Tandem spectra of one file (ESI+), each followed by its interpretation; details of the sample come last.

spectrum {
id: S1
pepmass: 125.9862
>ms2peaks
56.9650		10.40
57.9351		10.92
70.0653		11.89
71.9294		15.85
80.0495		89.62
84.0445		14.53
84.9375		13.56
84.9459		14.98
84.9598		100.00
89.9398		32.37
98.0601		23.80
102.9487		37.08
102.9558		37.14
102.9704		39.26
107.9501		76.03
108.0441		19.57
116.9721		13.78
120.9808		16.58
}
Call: Likely inorganic or metal-containing ion. RT 65 s.

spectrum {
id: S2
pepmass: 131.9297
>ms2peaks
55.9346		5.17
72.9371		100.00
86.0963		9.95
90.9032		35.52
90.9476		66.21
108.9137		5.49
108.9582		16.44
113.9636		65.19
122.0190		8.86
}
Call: Likely inorganic or metal-containing ion. RT 66 s.

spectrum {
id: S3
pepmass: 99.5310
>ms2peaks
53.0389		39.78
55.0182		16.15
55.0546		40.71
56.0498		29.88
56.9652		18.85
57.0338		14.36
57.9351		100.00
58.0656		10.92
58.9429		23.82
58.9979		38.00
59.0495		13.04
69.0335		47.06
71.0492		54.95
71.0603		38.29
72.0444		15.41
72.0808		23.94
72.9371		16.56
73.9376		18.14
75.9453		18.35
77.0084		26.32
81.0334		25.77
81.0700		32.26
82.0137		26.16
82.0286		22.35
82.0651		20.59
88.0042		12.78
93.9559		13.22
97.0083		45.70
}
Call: No annotation. RT 66 s.

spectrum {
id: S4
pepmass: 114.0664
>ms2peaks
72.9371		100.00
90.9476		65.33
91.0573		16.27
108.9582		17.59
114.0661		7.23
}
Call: Tentative composition C4H8N3O+. The call may need more than this one scan. Some main peaks are unassigned, so the spectrum may be mixed. RT 67 s.

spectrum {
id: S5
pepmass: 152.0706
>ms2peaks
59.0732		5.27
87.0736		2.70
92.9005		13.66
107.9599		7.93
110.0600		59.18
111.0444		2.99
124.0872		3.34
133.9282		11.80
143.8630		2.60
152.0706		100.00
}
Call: Likely Acetaminophen, CC(=O)Nc1ccc(O)cc1 (C8H9NO2, [M+H]+). A better scan would help confirm this. RT 68 s.
Fragment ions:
- m/z 110.0600 C6H8NO+ (C2H2O lost)
- m/z 111.0444 C6H7O2+ (C2H3N lost)
- m/z 152.0706 C8H10NO2+ precursor
Possible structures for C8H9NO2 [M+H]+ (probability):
- Acetaminophen, CC(=O)Nc1ccc(O)cc1 (0.78)
- other (0.22)

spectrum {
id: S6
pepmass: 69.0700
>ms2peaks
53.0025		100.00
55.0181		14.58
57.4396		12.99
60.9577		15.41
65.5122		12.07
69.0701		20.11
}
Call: Tentative composition C5H9+. RT 69 s.

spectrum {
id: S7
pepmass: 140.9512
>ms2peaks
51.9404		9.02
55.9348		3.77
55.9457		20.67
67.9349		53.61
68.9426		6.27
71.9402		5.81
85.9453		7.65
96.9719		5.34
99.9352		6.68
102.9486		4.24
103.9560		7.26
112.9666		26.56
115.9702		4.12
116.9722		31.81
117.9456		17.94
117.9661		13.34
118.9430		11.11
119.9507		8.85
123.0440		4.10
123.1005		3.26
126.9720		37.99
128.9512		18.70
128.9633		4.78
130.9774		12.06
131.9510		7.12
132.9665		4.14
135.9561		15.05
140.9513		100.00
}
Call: Likely inorganic or metal-containing ion. RT 69 s.

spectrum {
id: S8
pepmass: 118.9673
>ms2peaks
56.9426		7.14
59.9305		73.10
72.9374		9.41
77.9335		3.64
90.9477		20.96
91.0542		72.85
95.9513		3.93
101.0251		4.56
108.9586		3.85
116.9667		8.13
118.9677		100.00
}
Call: Likely inorganic or metal-containing ion. RT 69 s.

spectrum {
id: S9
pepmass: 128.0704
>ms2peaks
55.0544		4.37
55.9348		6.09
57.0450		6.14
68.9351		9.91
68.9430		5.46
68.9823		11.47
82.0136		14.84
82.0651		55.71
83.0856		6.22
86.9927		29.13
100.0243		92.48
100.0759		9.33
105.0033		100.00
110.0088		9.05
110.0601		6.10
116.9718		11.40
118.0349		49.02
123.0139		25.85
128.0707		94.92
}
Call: Tentative composition C6H10NO2+. Some main peaks are unassigned, so the spectrum may be mixed. RT 70 s.

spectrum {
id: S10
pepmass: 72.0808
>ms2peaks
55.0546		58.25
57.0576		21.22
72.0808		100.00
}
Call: C4H10N+; most likely C4H9N as [M+H]+. No structure assigned. RT 70 s.
Fragment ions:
- m/z 55.0546 C4H7+ (NH3 lost)
- m/z 72.0808 C4H10N+ precursor
Possible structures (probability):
- Pyrrolidine, C1CCNC1 as [M+H]+ (0.25)
- 1-amino-2-methylpropan-2-ol, CC(C)(O)CN as [M+H-H2O]+ (0.05)
- other (0.70)

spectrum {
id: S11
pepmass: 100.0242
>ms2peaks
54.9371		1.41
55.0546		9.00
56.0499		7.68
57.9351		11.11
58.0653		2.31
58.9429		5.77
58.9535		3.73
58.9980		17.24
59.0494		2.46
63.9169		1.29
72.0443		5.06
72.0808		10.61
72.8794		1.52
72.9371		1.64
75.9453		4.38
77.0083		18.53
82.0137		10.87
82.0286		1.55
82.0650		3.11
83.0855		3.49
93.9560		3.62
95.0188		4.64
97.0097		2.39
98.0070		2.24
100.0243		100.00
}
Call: Mass differences fit H2O to 82.0137. RT 71 s.

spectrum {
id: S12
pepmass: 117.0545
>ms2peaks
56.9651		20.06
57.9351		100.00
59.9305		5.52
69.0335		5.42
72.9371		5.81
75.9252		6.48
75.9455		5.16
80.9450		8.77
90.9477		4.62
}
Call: C5H9O3+; most likely C5H8O3 as [M+H]+. No structure assigned. RT 72 s.

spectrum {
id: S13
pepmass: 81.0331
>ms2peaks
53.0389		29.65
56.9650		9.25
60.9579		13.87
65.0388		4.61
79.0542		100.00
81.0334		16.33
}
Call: The ion is C5H5O+. RT 72 s.

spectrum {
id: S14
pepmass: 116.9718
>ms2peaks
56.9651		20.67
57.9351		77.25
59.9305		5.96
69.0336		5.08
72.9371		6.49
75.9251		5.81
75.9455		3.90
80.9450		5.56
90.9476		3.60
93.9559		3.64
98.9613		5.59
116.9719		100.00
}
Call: Likely inorganic or metal-containing ion. RT 73 s.

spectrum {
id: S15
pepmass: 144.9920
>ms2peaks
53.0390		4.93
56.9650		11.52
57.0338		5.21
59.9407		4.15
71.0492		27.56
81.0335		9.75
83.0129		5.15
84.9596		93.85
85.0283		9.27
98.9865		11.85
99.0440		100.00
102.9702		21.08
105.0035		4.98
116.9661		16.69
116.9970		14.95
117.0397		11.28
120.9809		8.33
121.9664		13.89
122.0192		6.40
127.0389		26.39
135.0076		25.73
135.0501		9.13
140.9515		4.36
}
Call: Mass differences fit CO to 116.9970, CH2O2 to 98.9865. By mass alone: 83.0129 C4H3O2+. RT 73 s.

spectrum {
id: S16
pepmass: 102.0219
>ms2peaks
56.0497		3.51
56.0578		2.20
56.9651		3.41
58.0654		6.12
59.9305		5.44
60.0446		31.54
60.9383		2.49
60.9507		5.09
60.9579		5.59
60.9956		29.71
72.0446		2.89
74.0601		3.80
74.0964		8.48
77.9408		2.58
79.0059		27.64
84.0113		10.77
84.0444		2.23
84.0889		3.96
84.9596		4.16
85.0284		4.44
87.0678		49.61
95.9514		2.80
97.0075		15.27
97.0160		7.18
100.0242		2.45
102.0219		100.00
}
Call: Mass differences fit H2O to 84.0113. RT 74 s.

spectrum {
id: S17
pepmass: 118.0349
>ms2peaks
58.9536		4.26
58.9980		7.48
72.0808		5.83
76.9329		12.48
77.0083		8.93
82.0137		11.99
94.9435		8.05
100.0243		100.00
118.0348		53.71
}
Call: Likely magnesium adduct ion: MgC2H8NO3+. RT 74 s.

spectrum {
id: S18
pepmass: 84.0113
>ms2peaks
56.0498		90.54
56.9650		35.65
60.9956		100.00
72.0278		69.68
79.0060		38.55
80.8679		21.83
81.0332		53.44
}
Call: Not annotated. RT 74 s.

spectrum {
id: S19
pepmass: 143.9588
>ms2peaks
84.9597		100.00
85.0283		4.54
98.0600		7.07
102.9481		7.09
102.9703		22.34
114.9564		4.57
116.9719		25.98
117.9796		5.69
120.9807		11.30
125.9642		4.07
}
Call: Likely inorganic or metal-containing ion. RT 74 s.

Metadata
Organism or sample type: Homo sapiens
Preparation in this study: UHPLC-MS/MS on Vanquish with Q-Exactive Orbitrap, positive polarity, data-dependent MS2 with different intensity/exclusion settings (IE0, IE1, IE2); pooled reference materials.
Method: LC-MS/MS positive, data-dependent MS2 setting IE1
Material: plasma
Project: Metabolomic Profiling of Biological Reference Materials using a Multi-Platform High Resolution Mass Spectrometric Approach
